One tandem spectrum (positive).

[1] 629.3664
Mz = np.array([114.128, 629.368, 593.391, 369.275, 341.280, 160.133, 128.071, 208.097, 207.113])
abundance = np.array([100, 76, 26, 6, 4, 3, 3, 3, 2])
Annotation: Losses from the precursor: HCl to 593.391. Small ions: 114.128 C7H16N+. Formula: undetermined. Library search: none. Observed at 4.5 min.

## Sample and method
MS platform: Q Exactive
Study design: Native metabolomics screen of a marine Rivularia cyanobacteria extract and its fractions for chymotrypsin-binding protease inhibitors. Purified compounds and SPE fractions were analysed by LC-MS/MS.
Material: galinamide A
Run type: standard
Method: metabolomics LC-MS/MS, positive mode, Q Exactive
Data set: Native Metabolomics Protease Inhibitor Screening of Cyanobacteria Extracts
Keywords: Functional Metabolomics, Native Metabolomics, LC-MS/MS, Protease Inhibitor
